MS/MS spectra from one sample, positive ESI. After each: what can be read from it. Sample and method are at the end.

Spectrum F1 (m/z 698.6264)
strong (>30%): 262.252 [C18H32N+] 280.262 [C18H34NO+] 298.273 [C18H36NO2+] 662.606 [C42H80NO4+ (loss of 2 H2O)] 680.616 [C42H82NO5+ (loss of H2O)]
medium (5-30%): 95.085 [C7H11+] 109.101 [C8H13+] 121.101 [C9H13+] 133.101 [C10H13+] 245.226 [C18H29+] 250.252 [C17H32N+] 263.236 [C18H31O+] 278.247 [C18H32NO+] 296.258 [C18H34NO2+] 314.268 [C18H36NO3+] 316.284 [C18H38NO3+] 338.268 [C20H36NO3+] 364.357 [C24H46NO+] 626.585 [C42H76NO2+ (loss of H8O4)] 644.595 [C42H78NO3+ (loss of 3 H2O)] 698.636
weak (<5%): 97.101 [C7H13+] 107.085 111.116 119.085 [C9H11+] 123.116 [C9H15+] 135.116 [C10H15+] 137.132 147.116 261.220 [C18H29O+] 347.330 356.279 365.340 [C24H45O2+] 384.383 400.378 424.378
-> Ion C42H84NO6+, likely [M+H]+ of C42H83NO6; structure open. (p = 0.99). It comes off at 1413 s.

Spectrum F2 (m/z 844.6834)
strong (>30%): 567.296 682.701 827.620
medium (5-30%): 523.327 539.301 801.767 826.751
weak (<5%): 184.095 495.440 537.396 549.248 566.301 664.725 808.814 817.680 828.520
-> The ion is C48H94NO10+. This scan alone may not settle the call. Some main peaks are unassigned, so the spectrum may be mixed. It comes off at 1414 s.

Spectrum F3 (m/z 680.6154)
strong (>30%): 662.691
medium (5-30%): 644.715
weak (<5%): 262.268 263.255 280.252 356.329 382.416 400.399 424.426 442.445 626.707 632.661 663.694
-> Reads as inorganic or metal-containing ion. (p = 0.80). It comes off at 1415 s.

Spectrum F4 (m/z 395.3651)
strong (>30%): 395.365 [C29H47+ (precursor)]
medium (5-30%): 133.101 [C10H13+] 145.101 [C11H13+] 147.116 [C11H15+] 159.116 [C12H15+] 173.132 [C13H17+]
weak (<5%): 95.085 [C7H11+] 97.101 [C7H13+] 105.069 [C8H9+] 107.085 [C8H11+] 109.101 [C8H13+] 111.116 [C8H15+] 119.085 [C9H11+] 121.101 [C9H13+] 123.116 [C9H15+] 131.085 [C10H11+] 135.116 [C10H15+] 137.132 [C10H17+] 149.132 [C11H17+] 151.147 [C11H19+] 157.101 [C12H13+] 161.132 [C12H17+] 175.147 [C13H19+] 185.132 [C14H17+] 187.147 [C14H19+] 199.148 [C15H19+] 201.163 [C15H21+] 213.163 [C16H21+] 227.179 [C17H23+] 241.194 [C18H25+] 247.241 [C18H31+] 255.210 [C19H27+] 269.225 [C20H29+] 297.257 [C22H33+ (loss of C7H14)] 311.237 377.319
-> Tentative composition C29H47+. (p = 0.88). It comes off at 1415 s.
Structure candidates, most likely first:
  0.19 Ikshusterol, CCC(CCC(C)C1CCC2C3C(O)C=C4CC(O)CCC4(C)C3CCC12C)C(C)C as [M+H-2H2O]+
  0.04 Stigmast-4-ene-3,6-diol, CCC(CCC(C)C1CCC2C3CC(O)C4=CC(O)CCC4(C)C3CCC12C)C(C)C as [M+H-2H2O]+
  0.04 CCC(CCC(C)C1CCC2C3C=CC4=CC=CCC4(C)C3CCC12C)C(C)C as [M+H]+
  0.73 none of these

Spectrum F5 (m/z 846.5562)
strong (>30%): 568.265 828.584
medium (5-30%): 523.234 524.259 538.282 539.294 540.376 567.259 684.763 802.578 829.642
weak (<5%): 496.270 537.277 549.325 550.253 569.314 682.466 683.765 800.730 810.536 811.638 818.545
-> Tentative composition C53H73N4O5+. The selected precursor is its M+1 isotope peak. It comes off at 1416 s.

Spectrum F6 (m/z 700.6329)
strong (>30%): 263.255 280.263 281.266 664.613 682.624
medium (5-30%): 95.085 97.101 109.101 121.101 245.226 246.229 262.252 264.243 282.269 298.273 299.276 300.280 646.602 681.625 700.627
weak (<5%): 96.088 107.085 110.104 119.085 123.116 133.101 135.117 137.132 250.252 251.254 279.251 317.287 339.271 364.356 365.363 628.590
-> Tentative composition C42H84NO6+. The selected precursor is its M+2 isotope peak. It comes off at 1417 s.

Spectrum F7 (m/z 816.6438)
strong (>30%): 183.963 [C2H3NO7P+] 798.689
weak (<5%): 184.945 504.414 517.342 522.447 538.321 539.451 550.429 552.511 619.630 654.619 780.730 781.662 784.854 788.704 799.710
-> Ion C46H91NO8P+, likely [M+H]+ of C46H90NO8P; structure open. This scan alone may not settle the call. (p = 0.80). It comes off at 1418 s.

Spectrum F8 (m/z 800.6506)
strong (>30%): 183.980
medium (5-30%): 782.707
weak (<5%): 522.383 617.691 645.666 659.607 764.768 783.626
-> Tentative composition C46H91NO7P+. This scan alone may not settle the call. It comes off at 1419 s.

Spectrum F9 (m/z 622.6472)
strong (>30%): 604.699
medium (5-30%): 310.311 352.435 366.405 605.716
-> Reads as inorganic or metal-containing ion. This scan alone may not settle the call. (p = 0.78). It comes off at 1419 s.

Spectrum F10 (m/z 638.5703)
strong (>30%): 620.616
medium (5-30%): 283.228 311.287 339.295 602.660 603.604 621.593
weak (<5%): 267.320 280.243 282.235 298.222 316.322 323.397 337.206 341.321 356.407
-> Tentative composition C39H76NO5+. Some main peaks are unassigned, so the spectrum may be mixed. It comes off at 1421 s.

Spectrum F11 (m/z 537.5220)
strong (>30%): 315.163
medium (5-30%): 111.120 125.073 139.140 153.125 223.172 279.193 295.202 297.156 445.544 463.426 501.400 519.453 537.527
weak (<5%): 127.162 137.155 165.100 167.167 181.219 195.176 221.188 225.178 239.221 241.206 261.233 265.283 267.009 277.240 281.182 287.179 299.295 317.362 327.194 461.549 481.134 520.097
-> Tentative composition C35H69O3+. This scan alone may not settle the call. Some main peaks are unassigned, so the spectrum may be mixed. It comes off at 1424 s.

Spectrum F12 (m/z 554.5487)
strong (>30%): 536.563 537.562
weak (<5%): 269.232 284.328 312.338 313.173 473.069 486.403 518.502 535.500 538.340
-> Tentative composition C35H72NO3+. This ion alone may not settle the call. Some main peaks are unassigned, so the spectrum may be mixed. It comes off at 1425 s.

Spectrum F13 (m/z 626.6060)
strong (>30%): 264.268 [C18H34N+] 282.278 [C18H36NO+] 300.289 [C18H38NO2+] 608.596 [C39H78NO3+ (loss of H2O)]
medium (5-30%): 265.252 [C18H33O+] 318.299 [C18H40NO3+] 326.341 [C21H44NO+] 590.586 [C39H76NO2+ (loss of 2 H2O)]
weak (<5%): 95.085 97.101 109.101 111.116 123.116 135.116 250.252 252.268 [C17H34N+] 262.252 268.263 [C17H34NO+] 270.278 286.273 [C17H36NO2+] 296.294 304.283 312.325 314.304 340.356 572.574 607.652
-> Tentatively the lipid Cer 39:0;O3 (C39H79NO4, [M+H]+). (p = 0.61). It comes off at 1425 s.

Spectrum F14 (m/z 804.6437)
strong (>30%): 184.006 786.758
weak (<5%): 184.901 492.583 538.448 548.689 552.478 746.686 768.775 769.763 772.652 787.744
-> Tentative composition C45H91NO8P+. This scan alone may not settle the call. (p = 0.79). It comes off at 1426 s.

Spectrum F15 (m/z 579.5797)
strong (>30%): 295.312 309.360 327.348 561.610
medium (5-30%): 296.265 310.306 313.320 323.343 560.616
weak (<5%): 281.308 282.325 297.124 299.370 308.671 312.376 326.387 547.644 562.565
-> Tentative composition C37H75N2O2+. It comes off at 1427 s.

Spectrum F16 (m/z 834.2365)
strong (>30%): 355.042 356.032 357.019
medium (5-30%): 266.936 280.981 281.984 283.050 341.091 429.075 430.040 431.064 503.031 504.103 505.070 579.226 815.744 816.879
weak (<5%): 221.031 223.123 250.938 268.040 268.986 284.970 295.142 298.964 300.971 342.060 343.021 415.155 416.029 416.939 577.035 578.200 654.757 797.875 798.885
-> Reads as siloxane background ion. This scan alone may not settle the call. (p = 0.93). It comes off at 1428 s.

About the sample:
Source given for the study: soil microbial community
Mass spectrometer: LTQ Orbitrap Velos Pro
Time: 0 min after wet-up
Material: arid grassland soil
Treatment: dry soil, no rewetting
Method: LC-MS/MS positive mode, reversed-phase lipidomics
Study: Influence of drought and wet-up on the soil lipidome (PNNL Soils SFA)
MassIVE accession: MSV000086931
